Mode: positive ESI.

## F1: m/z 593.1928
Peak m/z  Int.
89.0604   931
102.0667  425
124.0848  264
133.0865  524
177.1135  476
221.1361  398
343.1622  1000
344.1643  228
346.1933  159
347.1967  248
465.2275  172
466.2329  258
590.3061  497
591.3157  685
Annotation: Fragments with one fitting formula: 89.0604 C4H9O2+. Possible markers: 89.0604 (polyethylene glycol unit). Formula: undetermined. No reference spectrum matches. Elutes at 4.3 min.

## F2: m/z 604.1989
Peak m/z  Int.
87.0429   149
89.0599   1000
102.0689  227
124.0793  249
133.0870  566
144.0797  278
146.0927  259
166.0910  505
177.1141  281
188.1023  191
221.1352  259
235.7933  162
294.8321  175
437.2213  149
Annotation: Fragments with one fitting formula: 89.0599 C4H9O2+, 87.0429 C4H7O2+. Possible markers: 89.0599 (polyethylene glycol unit). Formula: undetermined. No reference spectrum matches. Elutes at 4.3 min.

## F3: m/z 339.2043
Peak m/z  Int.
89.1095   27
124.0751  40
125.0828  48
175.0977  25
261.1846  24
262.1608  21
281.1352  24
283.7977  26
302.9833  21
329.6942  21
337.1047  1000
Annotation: Ion formula probably C21H27N2O2+. This scan alone may not settle the call. Some main peaks are unassigned, so the spectrum may be mixed. Elutes at 3.4 min.

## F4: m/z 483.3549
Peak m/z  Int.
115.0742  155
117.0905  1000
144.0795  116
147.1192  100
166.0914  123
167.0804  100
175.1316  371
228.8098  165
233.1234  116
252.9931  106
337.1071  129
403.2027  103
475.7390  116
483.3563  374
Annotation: Tentatively PPG (8), CC(O)COC(C)COC(C)COC(C)COC(C)COC(C)COC(C)COC(C)CO (C24H50O9, [M+H]+). Estimated probability 0.63. Elutes at 4.3 min.
Fragment ions: 115.0742 C6H11O2+; 117.0905 C6H13O2+; 175.1316 C9H19O3+; 483.3563 precursor
Candidates for C24H50O9 [M+H]+, with the chance of each: PPG (8), CC(O)COC(C)COC(C)COC(C)COC(C)COC(C)COC(C)COC(C)CO 0.63; CC(O)COC(C)COC(C)COC(C)COCC(C)OCC(C)OCC(C)OCC(C)O 0.04; other 0.33

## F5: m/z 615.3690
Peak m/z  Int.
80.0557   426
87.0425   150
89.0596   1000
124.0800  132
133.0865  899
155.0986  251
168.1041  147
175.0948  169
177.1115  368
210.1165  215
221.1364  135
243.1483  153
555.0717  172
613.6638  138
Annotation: Fragments with one fitting formula: 89.0596 C4H9O2+. Possible markers: 89.0596 (polyethylene glycol unit). Formula: undetermined. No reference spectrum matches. Elutes at 4.3 min.

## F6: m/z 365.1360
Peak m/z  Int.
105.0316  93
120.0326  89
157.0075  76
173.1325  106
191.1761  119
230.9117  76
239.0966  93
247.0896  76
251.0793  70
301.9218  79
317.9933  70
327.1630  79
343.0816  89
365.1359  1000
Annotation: Ion formula probably C20H22NaO5+. Another ion of the same compound would help confirm this. Elutes at 2.4 min.

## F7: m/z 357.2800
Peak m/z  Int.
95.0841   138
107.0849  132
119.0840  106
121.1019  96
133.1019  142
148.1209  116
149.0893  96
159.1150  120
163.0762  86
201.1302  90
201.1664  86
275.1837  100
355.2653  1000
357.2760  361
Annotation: Ion formula probably C24H37O2+. Elutes at 4.0 min.

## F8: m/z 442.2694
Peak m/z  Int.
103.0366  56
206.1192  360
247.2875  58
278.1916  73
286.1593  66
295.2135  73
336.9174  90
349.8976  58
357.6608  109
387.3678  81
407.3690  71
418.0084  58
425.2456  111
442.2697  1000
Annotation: Ion formula probably C25H36N3O4+. This scan alone may not settle the call. Elutes at 2.6 min.

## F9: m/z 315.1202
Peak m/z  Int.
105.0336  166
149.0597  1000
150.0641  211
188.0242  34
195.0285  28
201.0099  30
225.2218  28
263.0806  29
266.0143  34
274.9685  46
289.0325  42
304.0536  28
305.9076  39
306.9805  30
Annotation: Tentatively Diethylene glycol dibenzoate, O=C(OCCOCCOC(=O)c1ccccc1)c1ccccc1 (C18H18O5, [M+H]+). This scan alone may not settle the call. Estimated probability 0.68. Elutes at 1.9 min.
Fragment ions: 105.0336 C7H5O+; 149.0597 C9H9O2+
Candidates for C18H18O5 [M+H]+, with the chance of each: Diethylene glycol dibenzoate, O=C(OCCOCCOC(=O)c1ccccc1)c1ccccc1 0.68; other 0.32

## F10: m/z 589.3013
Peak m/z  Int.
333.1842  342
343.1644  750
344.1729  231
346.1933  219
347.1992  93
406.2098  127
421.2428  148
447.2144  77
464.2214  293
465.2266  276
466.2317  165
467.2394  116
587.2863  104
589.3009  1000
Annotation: C33H41N4O6+; most likely C33H40N4O6 as [M+H]+. No structure assigned. Estimated probability 0.76. Elutes at 4.1 min.
Fragment ions: 333.1842 C23H25O2+; 343.1644 C19H23N2O4+; 346.1933 C22H24N3O+; 421.2428 C21H33N4O5+; 447.2144 C28H31O5+; 465.2266 C28H33O6+; 466.2317 C26H32N3O5+; 467.2394 C28H35O6+; 589.3009 precursor
Candidates for C33H40N4O6 [M+H]+, with the chance of each: C=CC1=C(C)C(CC2=NC(=Cc3[nH]c(CC4NC(=O)C(C)=C4CC)c(C)c3CCC(=O)O)C(CCC(=O)O)=C2C)NC1=O 0.39; C=CC1=C(C)C(=O)NC1CC1=NC(=Cc2[nH]c(CC3NC(=O)C(CC)=C3C)c(C)c2CCC(=O)O)C(CCC(=O)O)=C1C 0.04; other 0.57

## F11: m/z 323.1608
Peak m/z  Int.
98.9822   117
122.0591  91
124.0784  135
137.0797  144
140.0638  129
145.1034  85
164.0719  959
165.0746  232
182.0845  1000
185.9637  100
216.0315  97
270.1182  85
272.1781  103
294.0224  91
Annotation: Ion formula probably C16H23N2O5+. This scan alone may not settle the call. Some main peaks are unassigned, so the spectrum may be mixed. Elutes at 2.6 min.

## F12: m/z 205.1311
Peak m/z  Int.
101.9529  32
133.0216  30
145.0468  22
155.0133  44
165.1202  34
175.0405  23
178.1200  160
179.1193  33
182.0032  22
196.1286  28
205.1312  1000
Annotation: The ion is C10H18N2NaO+. This scan alone may not settle the call. Elutes at 3.0 min.

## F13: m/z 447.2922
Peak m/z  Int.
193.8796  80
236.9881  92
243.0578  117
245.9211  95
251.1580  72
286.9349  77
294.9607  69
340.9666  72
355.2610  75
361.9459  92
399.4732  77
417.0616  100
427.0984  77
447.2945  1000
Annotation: Ion formula probably C21H44NaO8+. Another ion of the same compound would help confirm this. Elutes at 3.9 min.

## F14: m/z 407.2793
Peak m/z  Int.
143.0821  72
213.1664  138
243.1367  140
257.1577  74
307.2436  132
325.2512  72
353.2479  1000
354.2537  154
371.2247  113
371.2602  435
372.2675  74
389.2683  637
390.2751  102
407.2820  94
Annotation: Tentatively 3-alpha-7-beta-12-keto, CC(CCC(=O)O)C1CCC2C3C(O)CC4CC(O)CCC4(C)C3CC(=O)C12C (C24H38O5, [M+H]+). Estimated probability 0.54. Elutes at 4.3 min.
Fragment ions: 307.2436 C23H31+; 325.2512 C23H33O+ (loss of CH6O4); 353.2479 C24H33O2+ (loss of 3 H2O); 371.2602 C24H35O3+ (loss of 2 H2O); 389.2683 C24H37O4+ (loss of H2O); 407.2820 precursor
Candidates for C24H38O5 [M+H]+, with the chance of each: 3-alpha-7-beta-12-keto, CC(CCC(=O)O)C1CCC2C3C(O)CC4CC(O)CCC4(C)C3CC(=O)C12C 0.54; 3alpha,12beta-Dihydroxy-11-oxo-5beta-cholan-24-oic Acid, CC(CCC(=O)O)C1CCC2C3CCC4CC(O)CCC4(C)C3C(=O)C(O)C12C 0.05; CC(CCC(=O)O)C1CC(=O)C2C3CCC4CC(O)CCC4(C)C3CC(O)C12C 0.04; other 0.37

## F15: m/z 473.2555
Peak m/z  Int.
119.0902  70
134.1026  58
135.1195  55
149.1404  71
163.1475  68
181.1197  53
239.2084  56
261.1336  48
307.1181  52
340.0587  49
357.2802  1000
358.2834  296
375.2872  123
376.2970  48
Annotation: C24H41O7S+; most likely C24H40O7S as [M+H]+. No structure assigned. Class: Steroids and steroid derivatives. Estimated probability 0.81. Elutes at 4.4 min.
Fragment ions: 119.0902 C6H15S+; 163.1475 C12H19+; 261.1336 C12H21O6+; 357.2802 C21H41O2S+; 375.2872 C24H39O3+ (loss of H2O4S)

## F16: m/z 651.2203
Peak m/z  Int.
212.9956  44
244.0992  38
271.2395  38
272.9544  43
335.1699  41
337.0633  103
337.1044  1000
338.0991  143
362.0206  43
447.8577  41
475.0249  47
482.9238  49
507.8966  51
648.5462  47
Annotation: Ion formula probably C36H36NaO10+. Estimated probability 0.53. Elutes at 1.8 min.
Fragment ions: 337.1044 C18H18NaO5+

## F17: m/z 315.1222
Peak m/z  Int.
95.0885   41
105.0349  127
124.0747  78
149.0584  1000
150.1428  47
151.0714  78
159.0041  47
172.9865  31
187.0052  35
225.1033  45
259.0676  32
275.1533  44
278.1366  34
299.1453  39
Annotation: Ion formula probably C18H19O5+. This scan alone may not settle the call. Elutes at 3.7 min.

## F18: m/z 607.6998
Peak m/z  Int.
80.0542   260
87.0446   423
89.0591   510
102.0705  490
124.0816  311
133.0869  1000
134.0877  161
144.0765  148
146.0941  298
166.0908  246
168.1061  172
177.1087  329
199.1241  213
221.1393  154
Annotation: Fragments with one fitting formula: 89.0591 C4H9O2+, 87.0446 C4H7O2+. Possible markers: 89.0591 (polyethylene glycol unit). Formula: undetermined. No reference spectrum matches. Elutes at 4.3 min.

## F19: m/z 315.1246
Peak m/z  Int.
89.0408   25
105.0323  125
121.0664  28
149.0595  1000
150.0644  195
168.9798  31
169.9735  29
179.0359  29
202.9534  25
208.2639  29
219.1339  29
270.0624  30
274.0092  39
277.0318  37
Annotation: Likely Diethylene glycol dibenzoate, O=C(OCCOCCOC(=O)c1ccccc1)c1ccccc1 (C18H18O5, [M+H]+). This scan alone may not settle the call. Estimated probability 0.82. Elutes at 1.9 min.
Fragment ions: 105.0323 C7H5O+ benzoyl; 149.0595 C9H9O2+ (*CCOC(=O)c1ccccc1)
Candidates for C18H18O5 [M+H]+, with the chance of each: Diethylene glycol dibenzoate, O=C(OCCOCCOC(=O)c1ccccc1)c1ccccc1 0.82; other 0.18

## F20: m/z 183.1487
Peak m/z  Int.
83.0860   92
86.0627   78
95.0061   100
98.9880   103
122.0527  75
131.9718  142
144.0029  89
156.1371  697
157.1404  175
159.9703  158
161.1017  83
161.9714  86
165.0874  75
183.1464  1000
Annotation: Losses from the precursor: HCN to 156.1371. Fragments with one fitting formula: 83.0860 C6H11+. Formula: undetermined. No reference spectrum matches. Elutes at 3.0 min.

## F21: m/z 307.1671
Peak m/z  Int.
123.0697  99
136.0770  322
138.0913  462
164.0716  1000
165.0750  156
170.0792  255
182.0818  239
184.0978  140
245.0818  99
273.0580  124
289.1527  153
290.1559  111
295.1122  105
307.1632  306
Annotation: Ion formula probably C16H23N2O4+. Estimated probability 0.53. Elutes at 2.8 min.
Fragment ions: 136.0770 C8H10NO+; 138.0913 C8H12NO+; 164.0716 C9H10NO2+; 182.0818 C9H12NO3+; 184.0978 C9H14NO3+; 289.1527 C16H21N2O3+ (loss of H2O); 307.1632 precursor

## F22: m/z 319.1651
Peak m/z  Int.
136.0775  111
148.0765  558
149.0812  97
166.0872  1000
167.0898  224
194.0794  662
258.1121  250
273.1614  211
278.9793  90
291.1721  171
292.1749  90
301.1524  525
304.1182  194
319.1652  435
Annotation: C17H23N2O4+; most likely C17H22N2O4 as [M+H]+. No structure assigned. Estimated probability 0.80. Elutes at 3.2 min.
Fragment ions: 148.0765 C9H10NO+; 166.0872 C9H12NO2+; 258.1121 C15H16NO3+ (loss of C2H7NO); 273.1614 C16H21N2O2+ (loss of CH2O2); 291.1721 C16H23N2O3+ (loss of CO); 301.1524 C17H21N2O3+ (loss of H2O); 319.1652 precursor
Candidates for C17H22N2O4 [M+H]+, with the chance of each: CCc1c(Cc2[nH]c(C(=O)O)c(C)c2CC)[nH]c(C(=O)O)c1C 0.14; other 0.86

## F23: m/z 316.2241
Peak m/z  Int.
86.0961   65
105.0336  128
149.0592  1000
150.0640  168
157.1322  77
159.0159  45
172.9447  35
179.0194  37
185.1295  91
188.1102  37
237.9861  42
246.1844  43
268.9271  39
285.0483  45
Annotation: C15H30N3O4+; most likely C15H29N3O4 as [M+H]+. No structure assigned. This scan alone may not settle the call. Estimated probability 0.90. Elutes at 2.5 min.
Fragment ions: 86.0961 C5H12N+; 105.0336 C7H5O+; 149.0592 C9H9O2+; 185.1295 C9H17N2O2+
Candidates for C15H29N3O4 [M+H]+, with the chance of each: Ala-Leu-Leu, CC(C)CC(NC(=O)C(CC(C)C)NC(=O)C(C)N)C(=O)O 0.10; Ala-Leu-Ile, CCC(C)C(NC(=O)C(CC(C)C)NC(=O)C(C)N)C(=O)O 0.04; Ala-Ile-Ile, CCC(C)C(NC(=O)C(NC(=O)C(C)N)C(C)CC)C(=O)O 0.03; Ala-Ile-Leu, CCC(C)C(NC(=O)C(C)N)C(=O)NC(CC(C)C)C(=O)O 0.03; other 0.80

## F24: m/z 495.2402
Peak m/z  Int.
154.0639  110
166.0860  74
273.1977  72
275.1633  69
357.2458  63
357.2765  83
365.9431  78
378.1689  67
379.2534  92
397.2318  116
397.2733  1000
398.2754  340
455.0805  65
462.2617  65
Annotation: Ion formula probably C24H40NaO7S+. Estimated probability 0.58. Elutes at 4.4 min.
Fragment ions: 357.2765 C22H38NaO2+; 397.2733 C24H38NaO3+ (loss of H2O4S)
Candidates for C24H40O7S [M+Na]+, with the chance of each: CC(CCC(=O)O)C1CCC2C3CCC4CC(OS(=O)(=O)O)CCC4(C)C3CC(O)C12C 0.23; Chenodeoxycholic acid sulfate, CC(CCC(=O)O)C1CCC2C3C(OS(=O)(=O)O)CC4CC(O)CCC4(C)C3CCC12C 0.04; deoxycholic acid 12-sulfate, CC(CCC(=O)O)C1CCC2C3CCC4CC(O)CCC4(C)C3CC(OS(=O)(=O)O)C12C 0.03; other 0.70

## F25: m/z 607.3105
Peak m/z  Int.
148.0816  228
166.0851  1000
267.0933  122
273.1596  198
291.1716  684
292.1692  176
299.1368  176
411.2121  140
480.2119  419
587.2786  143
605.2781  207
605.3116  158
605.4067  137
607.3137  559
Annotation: Ion formula probably C33H43N4O7+. This scan alone may not settle the call. Estimated probability 0.76. Elutes at 4.1 min.
Fragment ions: 273.1596 C16H21N2O2+; 291.1716 C16H23N2O3+; 292.1692 C20H22NO+; 480.2119 C26H30N3O6+

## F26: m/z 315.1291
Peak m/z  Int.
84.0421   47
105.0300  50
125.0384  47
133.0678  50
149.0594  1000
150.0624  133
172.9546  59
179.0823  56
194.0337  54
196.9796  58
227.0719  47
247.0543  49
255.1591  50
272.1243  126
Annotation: Ion formula probably C15H20N2NaO4+. This scan alone may not settle the call. Estimated probability 0.69. Elutes at 3.8 min.
Fragment ions: 84.0421 C2H7NNaO+; 149.0594 C9H9O2+; 227.0719 C14H11O3+ (loss of CH9N2NaO); 272.1243 C14H19NNaO3+ (loss of HNCO)

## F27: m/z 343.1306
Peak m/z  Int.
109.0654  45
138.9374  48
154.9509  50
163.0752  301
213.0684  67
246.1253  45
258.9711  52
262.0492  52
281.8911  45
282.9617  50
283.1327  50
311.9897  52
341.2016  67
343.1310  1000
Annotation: Ion formula probably C18H19N2O5+. This scan alone may not settle the call. Elutes at 2.2 min.

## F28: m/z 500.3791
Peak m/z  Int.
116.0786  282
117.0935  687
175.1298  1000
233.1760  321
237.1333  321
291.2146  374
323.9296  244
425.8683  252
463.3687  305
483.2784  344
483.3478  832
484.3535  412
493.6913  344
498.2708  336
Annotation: The ion is C24H54NO9+. This scan alone may not settle the call. Some main peaks are unassigned, so the spectrum may be mixed. Elutes at 4.2 min.

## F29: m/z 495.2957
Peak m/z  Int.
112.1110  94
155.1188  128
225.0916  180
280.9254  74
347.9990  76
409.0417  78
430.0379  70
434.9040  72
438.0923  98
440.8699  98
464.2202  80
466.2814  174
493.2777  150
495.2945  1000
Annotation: Ion formula probably C28H39N4O4+. This scan alone may not settle the call. Elutes at 2.3 min.

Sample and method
Sample origin: Homo sapiens
Mass spectrometer: impact
Sample metadata: method: C18 reverse phase, ESI positive, Maxis Impact HD; material: feces; extract: ethanol-water (9:1); time: day 12; clinical group: healthy
Study: Malawi Legume Study
MassIVE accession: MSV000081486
